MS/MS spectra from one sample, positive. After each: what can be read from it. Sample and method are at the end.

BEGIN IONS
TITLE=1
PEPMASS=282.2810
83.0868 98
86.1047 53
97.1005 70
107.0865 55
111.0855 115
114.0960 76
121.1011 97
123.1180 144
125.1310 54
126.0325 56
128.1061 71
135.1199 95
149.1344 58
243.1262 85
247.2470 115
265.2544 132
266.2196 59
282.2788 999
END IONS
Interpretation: No formula scored well. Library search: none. Retention 612 s.

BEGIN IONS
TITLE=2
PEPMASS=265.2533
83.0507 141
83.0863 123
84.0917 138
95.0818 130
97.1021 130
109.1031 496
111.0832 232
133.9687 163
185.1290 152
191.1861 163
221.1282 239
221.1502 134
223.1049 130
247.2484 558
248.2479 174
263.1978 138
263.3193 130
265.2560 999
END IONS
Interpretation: Ion formula probably C18H33O+. Some main peaks are unassigned, so the spectrum may be mixed. Retention 616 s.

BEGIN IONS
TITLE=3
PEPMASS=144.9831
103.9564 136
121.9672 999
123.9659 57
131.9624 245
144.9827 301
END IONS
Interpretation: Ion formula probably C5H2N2NaS+. This spectrum alone may not be enough to confirm it. Some main peaks are unassigned, so the spectrum may be mixed. Retention 615 s.

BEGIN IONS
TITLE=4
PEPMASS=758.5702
125.0011 69 C2H6O4P+
184.0742 999 C5H15NO4P+
185.0765 62
758.5687 317 C42H81NO8P+ precursor
END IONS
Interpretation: A weak lead: PC 34:2, C42H80NO8P, [M+H]+. Retention 609 s.

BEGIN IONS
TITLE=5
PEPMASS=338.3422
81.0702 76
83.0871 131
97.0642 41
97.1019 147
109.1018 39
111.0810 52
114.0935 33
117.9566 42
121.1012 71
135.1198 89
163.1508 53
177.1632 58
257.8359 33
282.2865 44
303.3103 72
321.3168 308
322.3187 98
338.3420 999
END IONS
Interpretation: Ion formula C22H44NO+; adduct and structure open. Retention 618 s.

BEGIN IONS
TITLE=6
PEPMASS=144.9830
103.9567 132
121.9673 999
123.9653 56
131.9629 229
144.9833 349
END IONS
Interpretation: Ion formula probably C5H2N2NaS+. This spectrum alone may not be enough to confirm it. Some main peaks are unassigned, so the spectrum may be mixed. Retention 613 s.

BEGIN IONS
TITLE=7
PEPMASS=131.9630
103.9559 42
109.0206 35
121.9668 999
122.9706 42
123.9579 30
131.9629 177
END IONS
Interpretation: Reads as inorganic or metal-containing ion. Retention 611 s.

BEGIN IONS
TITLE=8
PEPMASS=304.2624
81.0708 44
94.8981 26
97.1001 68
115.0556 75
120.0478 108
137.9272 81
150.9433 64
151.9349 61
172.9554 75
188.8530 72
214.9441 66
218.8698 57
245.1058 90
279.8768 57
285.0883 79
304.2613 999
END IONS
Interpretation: Ion formula C18H35NNaO+; adduct and structure open. This ion alone may not settle the call. Retention 614 s.

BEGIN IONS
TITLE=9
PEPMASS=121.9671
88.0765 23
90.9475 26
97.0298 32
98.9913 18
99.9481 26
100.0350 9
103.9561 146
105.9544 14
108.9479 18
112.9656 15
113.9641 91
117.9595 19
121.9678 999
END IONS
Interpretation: Reads as inorganic or metal-containing ion. Retention 594 s.

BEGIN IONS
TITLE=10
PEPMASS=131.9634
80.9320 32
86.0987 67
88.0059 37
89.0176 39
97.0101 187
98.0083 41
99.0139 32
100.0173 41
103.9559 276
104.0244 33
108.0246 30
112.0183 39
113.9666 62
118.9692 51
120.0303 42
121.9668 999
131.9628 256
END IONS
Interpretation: Reads as inorganic or metal-containing ion. Retention 609 s.

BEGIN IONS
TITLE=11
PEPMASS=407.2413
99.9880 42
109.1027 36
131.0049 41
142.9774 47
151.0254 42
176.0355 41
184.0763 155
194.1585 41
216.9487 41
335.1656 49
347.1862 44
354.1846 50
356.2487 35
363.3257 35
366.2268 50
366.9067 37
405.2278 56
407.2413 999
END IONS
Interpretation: No formula scored well. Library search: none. Retention 615 s.

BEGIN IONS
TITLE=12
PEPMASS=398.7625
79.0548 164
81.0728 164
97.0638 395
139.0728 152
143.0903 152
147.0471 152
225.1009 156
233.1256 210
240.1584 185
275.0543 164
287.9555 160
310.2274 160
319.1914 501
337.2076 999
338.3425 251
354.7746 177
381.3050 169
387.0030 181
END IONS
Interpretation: Losses from the precursor: CO2 to 354.7746. No formula scored well. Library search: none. Retention 605 s.

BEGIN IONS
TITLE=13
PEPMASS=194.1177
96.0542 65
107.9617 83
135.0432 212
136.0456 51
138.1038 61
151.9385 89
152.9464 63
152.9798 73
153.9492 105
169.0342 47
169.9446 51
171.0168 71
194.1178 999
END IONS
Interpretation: Ion formula probably C11H16NO2+. A better scan would help confirm this. Retention 619 s.

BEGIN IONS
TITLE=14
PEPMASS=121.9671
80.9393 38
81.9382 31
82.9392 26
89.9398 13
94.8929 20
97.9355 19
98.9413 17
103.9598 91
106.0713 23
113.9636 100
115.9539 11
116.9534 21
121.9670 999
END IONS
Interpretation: Reads as inorganic or metal-containing ion. Retention 595 s.

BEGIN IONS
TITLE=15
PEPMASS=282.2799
81.0713 37 C6H9+
83.0864 95 C6H11+
95.0865 48 C7H11+
97.1024 93 C7H13+
100.0767 43 C5H10NO+
109.1025 45 C8H13+
111.1180 49 C8H15+
114.0923 51 C6H12NO+
121.1022 44 C9H13+
128.1083 39 C7H14NO+
135.1176 51 C10H15+
142.1253 28
149.1328 40 C11H17+
156.1398 28 C9H18NO+
247.2437 136 C18H31+ (loss of H2O + NH3)
265.2537 192 C18H33O+ (loss of NH3)
266.2566 45
282.2802 999 C18H36NO+ precursor
END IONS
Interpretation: A weak lead: FA 18:1 amide, C18H35NO, [M+H]+. Retention 615 s.

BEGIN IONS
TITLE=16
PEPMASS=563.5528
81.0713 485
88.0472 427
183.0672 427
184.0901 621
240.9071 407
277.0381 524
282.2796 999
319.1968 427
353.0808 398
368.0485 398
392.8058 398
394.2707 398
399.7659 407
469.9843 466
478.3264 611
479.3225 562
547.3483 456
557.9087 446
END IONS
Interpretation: Ion formula probably C36H71N2O2+. A better scan would help confirm this. Some main peaks are unassigned, so the spectrum may be mixed. Retention 618 s.

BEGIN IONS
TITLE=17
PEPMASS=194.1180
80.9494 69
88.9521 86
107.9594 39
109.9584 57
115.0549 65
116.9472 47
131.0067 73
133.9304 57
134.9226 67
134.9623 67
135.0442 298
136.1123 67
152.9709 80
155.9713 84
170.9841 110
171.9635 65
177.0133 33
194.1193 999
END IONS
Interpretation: C11H16NO2+; most likely C11H15NO2 as [M+H]+. No structure assigned. Retention 608 s.

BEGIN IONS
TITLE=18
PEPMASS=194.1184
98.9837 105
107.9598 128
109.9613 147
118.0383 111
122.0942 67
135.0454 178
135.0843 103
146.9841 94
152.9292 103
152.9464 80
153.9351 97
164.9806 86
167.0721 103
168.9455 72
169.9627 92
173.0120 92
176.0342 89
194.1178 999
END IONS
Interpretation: Ion formula probably C11H16NO2+. A better scan would help confirm this. Retention 606 s.

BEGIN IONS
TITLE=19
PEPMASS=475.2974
125.0994 48
133.9430 53
137.0576 67
215.0248 57
251.0457 999
265.1126 48
290.1343 63
307.1100 945 C16H20O4P+
308.1188 158 C16H21O4P+•
363.1738 730 C20H28O4P+
371.0859 63
381.1834 53
404.1975 61
419.2348 667 C24H36O4P+ (loss of C4H8)
420.2383 194
435.7604 64
473.2964 53
475.2954 225 C28H44O4P+ precursor
END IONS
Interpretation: Ion formula probably C28H44O4P+. A better scan would help confirm this. Retention 618 s.
Possible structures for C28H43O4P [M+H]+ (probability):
CC(C)(C)CC(C)(C)c1ccc(OP(=O)(O)Oc2ccc(C(C)(C)CC(C)(C)C)cc2)cc1 (8%)
bis(2,4-ditert-butylphenyl) hydrogen phosphate, CC(C)(C)c1ccc(OP(=O)(O)Oc2ccc(C(C)(C)C)cc2C(C)(C)C)c(C(C)(C)C)c1 (7%)
bis(2,3-ditert-butylphenyl) hydrogen phosphate, CC(C)(C)c1cccc(OP(=O)(O)Oc2cccc(C(C)(C)C)c2C(C)(C)C)c1C(C)(C)C (3%)
none of these (82%)

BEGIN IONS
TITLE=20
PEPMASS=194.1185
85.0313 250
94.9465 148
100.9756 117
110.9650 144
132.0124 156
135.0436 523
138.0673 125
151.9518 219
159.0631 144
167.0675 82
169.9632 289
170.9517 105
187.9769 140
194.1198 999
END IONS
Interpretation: Ion formula probably C11H16NO2+. A better scan would help confirm this. Retention 612 s.

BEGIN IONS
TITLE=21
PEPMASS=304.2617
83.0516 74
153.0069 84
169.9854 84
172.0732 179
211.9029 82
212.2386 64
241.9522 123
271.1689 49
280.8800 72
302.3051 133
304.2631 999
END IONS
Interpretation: Ion formula C18H35NNaO+; adduct and structure open. This ion alone may not settle the call. Retention 617 s.

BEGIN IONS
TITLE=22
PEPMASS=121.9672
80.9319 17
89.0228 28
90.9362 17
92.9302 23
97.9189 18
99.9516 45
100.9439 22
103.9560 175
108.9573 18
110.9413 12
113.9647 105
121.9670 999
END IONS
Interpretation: Reads as inorganic or metal-containing ion. A better scan would help confirm this. Retention 597 s.

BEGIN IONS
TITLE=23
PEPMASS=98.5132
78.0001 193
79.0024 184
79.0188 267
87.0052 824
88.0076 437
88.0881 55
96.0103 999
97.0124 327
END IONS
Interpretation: No formula scored well. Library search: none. Retention 605 s.

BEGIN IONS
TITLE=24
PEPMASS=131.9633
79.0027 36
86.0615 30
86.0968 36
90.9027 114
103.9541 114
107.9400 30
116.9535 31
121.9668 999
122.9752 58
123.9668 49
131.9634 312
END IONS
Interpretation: Reads as inorganic or metal-containing ion. Retention 608 s.

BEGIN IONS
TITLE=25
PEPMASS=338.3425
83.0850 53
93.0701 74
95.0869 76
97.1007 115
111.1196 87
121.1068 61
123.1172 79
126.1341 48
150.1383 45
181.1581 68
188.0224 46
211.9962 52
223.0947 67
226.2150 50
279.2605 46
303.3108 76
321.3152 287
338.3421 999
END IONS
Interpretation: Ion formula probably C22H44NO+. Retention 619 s.

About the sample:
Sample origin: Mus musculus
Mass spectrometer: maXis 4G
Preparation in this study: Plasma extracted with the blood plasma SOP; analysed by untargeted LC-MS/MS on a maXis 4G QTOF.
Group: specific-pathogen-free mouse
Data set: Nobel twin study blood plasma
